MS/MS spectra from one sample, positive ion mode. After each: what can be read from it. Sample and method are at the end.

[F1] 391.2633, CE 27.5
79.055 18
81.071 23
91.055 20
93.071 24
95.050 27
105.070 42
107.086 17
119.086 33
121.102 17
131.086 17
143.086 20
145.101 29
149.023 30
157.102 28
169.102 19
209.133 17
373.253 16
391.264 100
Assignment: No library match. Formula: undetermined. Precursor loses H2O to 373.253. Small ions: 169.102 C13H13+, 157.102 C12H13+, 145.101 C11H13+, 143.086 C11H11+, 131.086 C10H11+, 121.102 C9H13+, 119.086 C9H11+, 107.086 C8H11+, 105.070 C8H9+, 95.050 C6H7O+, 93.071 C7H9+, 91.055 C7H7+. Often a marker: 91.055 (benzyl or tropylium); isomers are possible.

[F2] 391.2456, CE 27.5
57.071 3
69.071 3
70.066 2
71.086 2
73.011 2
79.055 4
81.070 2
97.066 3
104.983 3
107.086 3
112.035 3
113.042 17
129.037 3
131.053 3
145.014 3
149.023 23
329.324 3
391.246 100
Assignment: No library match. Formula: undetermined. Small ions: 107.086 C8H11+, 81.070 C6H9+, 79.055 C6H7+.

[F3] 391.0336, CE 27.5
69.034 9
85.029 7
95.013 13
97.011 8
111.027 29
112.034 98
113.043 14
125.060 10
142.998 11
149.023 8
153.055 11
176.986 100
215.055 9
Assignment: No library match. Formula: undetermined. Small ions: 153.055 C8H9O3+, 125.060 C7H9O2+, 95.013 C5H3O2+.

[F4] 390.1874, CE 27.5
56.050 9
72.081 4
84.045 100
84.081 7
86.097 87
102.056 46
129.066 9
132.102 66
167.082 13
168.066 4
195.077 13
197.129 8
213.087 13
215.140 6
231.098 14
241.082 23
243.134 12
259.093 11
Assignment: Tentatively Glu-Glu-Leu, CC(C)CC(NC(=O)C(CCC(=O)O)NC(=O)C(N)CCC(=O)O)C(=O)O or a related isomer (C16H27N3O8, [M+H]+). Likely class: Polypeptides.
Peaks: 56.050 C3H6N+ | 72.081 C4H10N+ | 84.045 C4H6NO+ | 84.081 C5H10N+ | 86.097 C5H12N+ | 102.056 C4H8NO2+ | 129.066 C5H9N2O2+ | 132.102 C6H14NO2+ | 167.082 C8H11N2O2+ | 168.066 C8H10NO3+ | 195.077 C9H11N2O3+ | 197.129 C10H17N2O2+ | 213.087 C9H13N2O4+ | 215.140 C10H19N2O3+ | 231.098 C9H15N2O5+ | 241.082 C10H13N2O5+ | 243.134 C11H19N2O4+ | 259.093 C10H15N2O6+
Chance of each structure for C16H27N3O8 [M+H]+: Glu-Glu-Leu, CC(C)CC(NC(=O)C(CCC(=O)O)NC(=O)C(N)CCC(=O)O)C(=O)O, p=30% | Glu-Glu-Ile, CCC(C)C(NC(=O)C(CCC(=O)O)NC(=O)C(N)CCC(=O)O)C(=O)O, p=5% | not listed, p=65%

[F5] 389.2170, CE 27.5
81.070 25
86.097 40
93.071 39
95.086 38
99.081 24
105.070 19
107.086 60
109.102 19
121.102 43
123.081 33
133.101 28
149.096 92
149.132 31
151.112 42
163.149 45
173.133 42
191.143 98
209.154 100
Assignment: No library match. Formula: undetermined. Precursor loses C6H12O6 to 209.154. Small ions: 173.133 C13H17+, 163.149 C12H19+, 151.112 C10H15O+, 149.132 C11H17+, 149.096 C10H13O+, 133.101 C10H13+, 123.081 C8H11O+, 121.102 C9H13+, 109.102 C8H13+, 107.086 C8H11+, 105.070 C8H9+, 99.081 C6H11O+, 86.097 C5H12N+, 81.070 C6H9+. Often a marker: 86.097 (leucine or isoleucine immonium); isomers are possible.

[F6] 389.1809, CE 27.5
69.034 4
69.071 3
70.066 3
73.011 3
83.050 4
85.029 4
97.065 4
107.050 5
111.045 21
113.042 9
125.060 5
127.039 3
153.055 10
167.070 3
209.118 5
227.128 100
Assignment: C18H29O9+; most likely C18H28O9 as [M+H]+. No structure assigned.
Peaks: 83.050 C5H7O+ | 85.029 C4H5O2+ | 97.065 C6H9O+ | 107.050 C7H7O+ | 111.045 C6H7O2+ | 125.060 C7H9O2+ | 153.055 C8H9O3+ | 209.118 C12H17O3+ | 227.128 C12H19O4+

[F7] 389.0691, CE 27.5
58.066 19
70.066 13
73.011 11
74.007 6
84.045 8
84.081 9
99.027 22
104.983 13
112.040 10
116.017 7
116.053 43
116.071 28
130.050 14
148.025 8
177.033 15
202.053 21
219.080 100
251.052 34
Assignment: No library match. Formula: undetermined. Small ions: 130.050 C5H8NO3+, 116.071 C5H10NO2+, 112.040 C5H6NO2+.

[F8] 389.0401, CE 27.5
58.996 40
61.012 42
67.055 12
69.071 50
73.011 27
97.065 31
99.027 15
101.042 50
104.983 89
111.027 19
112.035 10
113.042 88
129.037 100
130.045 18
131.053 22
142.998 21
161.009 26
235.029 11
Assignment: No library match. Formula: undetermined. Small ions: 97.065 C6H9O+.

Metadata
Species named by the depositors: Allium macrostemon
Instrument: Q Exactive
Data set: Reference metabolome of Allium macrostemon, several tissues, redundant spectra removed
